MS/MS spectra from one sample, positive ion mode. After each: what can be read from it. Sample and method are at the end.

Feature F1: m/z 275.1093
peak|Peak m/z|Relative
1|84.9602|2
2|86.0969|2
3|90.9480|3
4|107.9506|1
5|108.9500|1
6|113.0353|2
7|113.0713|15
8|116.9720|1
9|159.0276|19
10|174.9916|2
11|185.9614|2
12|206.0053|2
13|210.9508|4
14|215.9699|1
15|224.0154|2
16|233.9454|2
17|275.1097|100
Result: Best ion formula, uncertain: C10H20NaO7+. Another ion of the same compound would help confirm this. Eluted at 0.9 min.

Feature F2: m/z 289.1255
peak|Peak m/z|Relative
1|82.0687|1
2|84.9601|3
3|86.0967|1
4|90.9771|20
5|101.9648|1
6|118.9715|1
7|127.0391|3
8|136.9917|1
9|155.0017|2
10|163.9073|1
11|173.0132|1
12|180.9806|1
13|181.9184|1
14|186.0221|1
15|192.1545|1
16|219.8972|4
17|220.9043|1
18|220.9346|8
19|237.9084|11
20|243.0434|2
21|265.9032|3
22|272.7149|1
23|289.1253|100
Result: Fragments with one fitting formula: 86.0967 C5H12N+. Formula: undetermined. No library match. Eluted at 1.0 min.

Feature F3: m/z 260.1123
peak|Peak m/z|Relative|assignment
1|84.0845|3|
2|87.0446|43|C4H7O2+
3|99.0445|7|C5H7O2+
4|103.0395|7|C4H7O3+
5|114.0553|13|C5H8NO2+
6|117.0549|11|C5H9O3+
7|121.0655|4|C8H9O+
8|123.0443|9|C7H7O2+
9|137.0595|7|C8H9O2+
10|142.0502|5|C6H8NO3+
11|146.0815|13|C6H12NO3+
12|146.8412|3|
13|147.0443|3|
14|154.9322|11|
15|158.0811|24|C7H12NO3+
16|165.0546|80|C9H9O3+
17|169.0855|4|C9H13O3+
18|172.9418|21|
19|183.0655|15|C9H11O4+
20|186.0763|80|C8H12NO4+
21|190.9864|5|
22|193.0495|45|C10H9O4+
23|194.9414|5|
24|195.9423|6|
25|195.9592|25|
26|207.0656|5|C11H11O4+
27|208.9967|5|
28|211.0595|27|
29|213.9694|5|
30|218.9577|9|
31|225.0755|17|C11H13O5+
32|232.1180|100|C10H18NO5+
33|232.1413|5|
34|242.1024|7|C11H16NO5+
35|260.1132|43|C11H18NO6+ (precursor)
Result: Best ion formula, uncertain: C11H18NO6+. This scan alone may not settle the call. Estimated probability 0.84. Eluted at 2.8 min.

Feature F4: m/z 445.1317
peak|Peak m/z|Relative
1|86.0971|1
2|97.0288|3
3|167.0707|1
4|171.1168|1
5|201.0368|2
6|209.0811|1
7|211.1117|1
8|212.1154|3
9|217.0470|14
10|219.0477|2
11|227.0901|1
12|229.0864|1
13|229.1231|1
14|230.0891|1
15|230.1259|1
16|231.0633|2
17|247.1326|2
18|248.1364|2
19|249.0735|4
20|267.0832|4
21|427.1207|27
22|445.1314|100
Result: Likely formula C17H26O12 ([M+Na]+, ion C17H26NaO12+). Eluted at 2.8 min.

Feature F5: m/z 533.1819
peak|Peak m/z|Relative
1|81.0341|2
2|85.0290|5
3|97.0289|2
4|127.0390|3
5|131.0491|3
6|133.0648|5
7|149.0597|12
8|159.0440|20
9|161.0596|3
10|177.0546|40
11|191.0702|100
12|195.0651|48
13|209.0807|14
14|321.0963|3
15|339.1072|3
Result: Fragments with one fitting formula: 85.0290 C4H5O2+. Ranked ion formulas (unconfirmed): C30H29O9+ 0.18. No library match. Eluted at 2.8 min.

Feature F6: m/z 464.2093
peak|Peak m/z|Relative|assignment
1|81.0343|4|C5H5O+
2|85.0290|100|C4H5O2+
3|87.0447|4|
4|91.0393|4|C3H7O3+
5|91.0547|13|C7H7+
6|95.0855|2|
7|97.0289|33|C5H5O2+
8|99.0444|4|C5H7O2+
9|105.0703|9|C8H9+
10|107.0861|3|
11|109.0287|11|C6H5O2+
12|115.0392|4|C5H7O3+
13|117.0551|3|
14|119.0859|4|
15|121.1010|2|
16|127.0392|44|C6H7O3+
17|133.1013|3|
18|143.0858|3|
19|145.0496|61|C6H9O4+
20|145.1014|4|
21|150.0764|4|
22|157.1013|4|
23|159.1171|3|
24|163.0600|12|C6H11O5+
25|173.1329|4|C13H17+
26|181.0495|31|C9H9O4+
27|189.1638|3|
28|199.1483|6|C15H19+
29|201.1640|2|
30|215.1436|3|
31|217.1587|10|C15H21O+
32|223.0599|3|
33|235.1694|5|C15H23O2+
34|284.1937|2|
35|285.1335|3|
36|347.1960|2|
Result: Best ion formula, uncertain: C18H35NNaO11+. Another ion of the same compound would help confirm this. Estimated probability 0.71. Eluted at 3.0 min.

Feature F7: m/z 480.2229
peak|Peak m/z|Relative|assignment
1|85.0290|11|C4H5O2+
2|91.0548|5|C7H7+
3|93.0340|13|C6H5O+
4|93.0704|4|
5|95.0861|4|
6|97.0289|25|C5H5O2+
7|105.0702|10|C8H9+
8|106.0418|8|
9|107.0861|3|
10|115.0393|3|
11|119.0858|11|C9H11+
12|121.0651|15|C8H9O+
13|125.0601|7|C7H9O2+
14|127.0392|3|
15|133.1012|3|
16|137.0600|5|C8H9O2+
17|140.0684|3|
18|145.0494|6|C6H9O4+
19|149.0598|39|C9H9O2+
20|151.0754|4|
21|153.0910|14|C9H13O2+
22|159.1174|4|C12H15+
23|161.0447|5|C6H9O5+
24|167.0706|3|
25|171.1171|5|C13H15+
26|173.0449|3|
27|173.1324|17|C13H17+
28|175.1482|28|C13H19+
29|177.0546|38|C10H9O3+
30|177.1638|14|C13H21+
31|181.0860|32|C10H13O3+
32|191.0706|4|
33|193.1587|9|C13H21O+
34|201.1640|6|C15H21+
35|209.0809|100|C11H13O4+
36|210.0882|3|
Result: Best ion formula, uncertain: C24H34NO9+. Estimated probability 0.70. Eluted at 3.1 min.

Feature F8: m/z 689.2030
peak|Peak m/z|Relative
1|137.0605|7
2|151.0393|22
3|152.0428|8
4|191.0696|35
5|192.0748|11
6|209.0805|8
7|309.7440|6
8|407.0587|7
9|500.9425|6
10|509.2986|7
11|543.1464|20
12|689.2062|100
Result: Best ion formula, uncertain: C31H38NaO16+. Another ion of the same compound would help confirm this. Eluted at 3.6 min.

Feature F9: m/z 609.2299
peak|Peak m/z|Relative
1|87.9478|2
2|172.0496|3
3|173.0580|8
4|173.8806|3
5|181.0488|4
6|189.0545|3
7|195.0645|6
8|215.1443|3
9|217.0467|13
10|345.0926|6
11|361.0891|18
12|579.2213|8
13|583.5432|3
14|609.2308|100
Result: Likely formula C31H38O11 ([M+Na]+, ion C31H38NaO11+). Eluted at 3.6 min.

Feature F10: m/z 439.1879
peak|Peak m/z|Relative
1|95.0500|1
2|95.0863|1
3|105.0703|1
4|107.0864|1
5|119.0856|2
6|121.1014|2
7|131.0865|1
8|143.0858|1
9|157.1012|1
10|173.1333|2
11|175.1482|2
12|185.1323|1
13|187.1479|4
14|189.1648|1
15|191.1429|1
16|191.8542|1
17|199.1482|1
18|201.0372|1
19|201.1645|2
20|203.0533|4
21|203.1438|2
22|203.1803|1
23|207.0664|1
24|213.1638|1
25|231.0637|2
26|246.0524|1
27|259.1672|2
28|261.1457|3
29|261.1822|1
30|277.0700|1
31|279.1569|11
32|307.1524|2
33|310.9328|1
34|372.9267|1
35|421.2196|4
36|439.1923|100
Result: Fragments with one fitting formula: 173.1333 C13H17+, 157.1012 C12H13+, 143.0858 C11H11+, 121.1014 C9H13+, 119.0856 C9H11+, 105.0703 C8H9+. Formula: undetermined. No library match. Eluted at 3.7 min.

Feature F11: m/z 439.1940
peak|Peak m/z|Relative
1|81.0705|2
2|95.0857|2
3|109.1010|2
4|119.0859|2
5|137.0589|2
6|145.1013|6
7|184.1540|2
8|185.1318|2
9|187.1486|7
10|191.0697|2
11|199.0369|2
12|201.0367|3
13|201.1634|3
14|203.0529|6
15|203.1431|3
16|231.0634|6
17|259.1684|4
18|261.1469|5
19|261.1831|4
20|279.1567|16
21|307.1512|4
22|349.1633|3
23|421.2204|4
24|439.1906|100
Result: Fragments with one fitting formula: 145.1013 C11H13+, 119.0859 C9H11+, 109.1010 C8H13+, 95.0857 C7H11+, 81.0705 C6H9+. Formula: undetermined. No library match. Eluted at 3.7 min.

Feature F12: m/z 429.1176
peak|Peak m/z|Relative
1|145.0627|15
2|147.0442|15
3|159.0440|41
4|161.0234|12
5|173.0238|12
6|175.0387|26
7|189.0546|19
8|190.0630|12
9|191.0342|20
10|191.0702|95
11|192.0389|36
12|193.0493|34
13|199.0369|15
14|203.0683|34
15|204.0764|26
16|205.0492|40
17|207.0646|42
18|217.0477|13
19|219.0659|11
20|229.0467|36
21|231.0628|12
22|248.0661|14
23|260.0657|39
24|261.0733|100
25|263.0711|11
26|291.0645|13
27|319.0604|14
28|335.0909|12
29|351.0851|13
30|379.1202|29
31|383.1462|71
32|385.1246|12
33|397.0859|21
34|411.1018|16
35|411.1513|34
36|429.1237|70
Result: Likely calcium adduct ion: CaC17H24N3O6Na+. Estimated probability 0.63. Eluted at 4.1 min.

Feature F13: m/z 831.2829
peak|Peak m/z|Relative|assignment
1|175.0366|100|C8H8NaO3+
2|205.0477|4|C9H10NaO4+
3|439.1384|4|C22H24NaO8+
4|453.1519|11|C23H26NaO8+
5|483.1614|2|
6|636.2155|2|
7|831.2795|22|C42H48NaO16+ (precursor)
Result: Likely formula C42H48O16 ([M+Na]+, ion C42H48NaO16+). Estimated probability 0.84. Eluted at 4.3 min.
Possible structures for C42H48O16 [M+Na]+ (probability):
- 0.07 COc1cc(C(=O)C(CO)Oc2c(OC)cc(C3OCC4C(c5cc(OC)c(OC(CO)C(O)c6ccc(O)c(OC)c6)c(OC)c5)OCC34)cc2OC)ccc1O (in silico)
- 0.03 COc1cc(C(=O)C(CO)Oc2ccc(C(O)C(CO)Oc3c(OC)cc(C4OCC5C(c6cc(OC)c(O)c(OC)c6)OCC45)cc3OC)cc2OC)ccc1O (in silico)
- 0.03 COc1cc(C(=O)C(CO)Oc2c(OC)cc(C3OCC4C(c5cc(OC)c(OC(CO)C(O)c6cccc(O)c6OC)c(OC)c5)OCC34)cc2OC)ccc1O (in silico)
- 0.87 not listed

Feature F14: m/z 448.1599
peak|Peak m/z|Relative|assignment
1|147.0440|9|C9H7O2+
2|165.0546|3|
3|175.0389|28|C10H7O3+
4|193.0496|26|C10H9O4+
5|207.0652|100|C11H11O4+
6|363.0857|3|
Result: Likely formula C22H22O9 ([M+NH4]+, ion C22H26NO9+). Estimated probability 0.73. Eluted at 4.6 min.
Possible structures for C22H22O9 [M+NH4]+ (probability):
- 0.21 COc1cc(C=CC(=O)Oc2c(OC)cc(C=CC(=O)O)cc2OC)cc(OC)c1O
- 0.79 not listed

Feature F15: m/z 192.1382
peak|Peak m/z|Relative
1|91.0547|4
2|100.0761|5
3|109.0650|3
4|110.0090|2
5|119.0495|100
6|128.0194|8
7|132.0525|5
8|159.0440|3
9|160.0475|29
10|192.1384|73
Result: Ranked ion formulas (unconfirmed): C12H18NO+ 0.71. If right, neutral C12H17NO, [M+H]+. Under C12H18NO+: peaks explained: 119.0495 C8H7O+, 100.0761 C5H10NO+. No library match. Eluted at 4.7 min.

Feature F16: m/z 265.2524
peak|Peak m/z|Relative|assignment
1|75.0814|5|C4H11O+
2|79.0547|9|C6H7+
3|81.0706|32|C6H9+
4|83.0861|34|C6H11+
5|93.0705|14|C7H9+
6|95.0861|51|C7H11+
7|97.1017|30|C7H13+
8|107.0860|11|C8H11+
9|109.1015|24|C8H13+
10|111.0809|8|C7H11O+
11|111.1170|16|C8H15+
12|121.1012|26|C9H13+
13|123.1171|9|C9H15+
14|125.0961|6|C8H13O+
15|128.9535|12|
16|135.1169|37|C10H15+
17|147.9532|5|
18|149.1325|17|C11H17+
19|151.1487|8|C11H19+
20|163.1481|10|C12H19+
21|247.2414|38|
22|265.2519|100|C18H33O+ (precursor)
Result: Likely formula C18H34O2 ([M+H-H2O]+, ion C18H33O+). Estimated probability 0.90. Eluted at 8.4 min.

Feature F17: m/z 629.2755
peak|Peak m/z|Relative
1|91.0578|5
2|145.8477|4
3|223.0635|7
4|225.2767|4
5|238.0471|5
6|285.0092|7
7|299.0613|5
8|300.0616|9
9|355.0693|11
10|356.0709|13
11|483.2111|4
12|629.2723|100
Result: Likely siloxane background ion. Estimated probability 0.95. Eluted at 10.3 min.

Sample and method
Species: Stachytarpheta cayennensis
MS platform: Q Exactive
Sample metadata: method: C18 reverse phase, positive mode, Q Exactive; extract: methanol-water (4:1); material: plant; latitude and longitude as deposited: 21.63 N, 158.05 W
Study: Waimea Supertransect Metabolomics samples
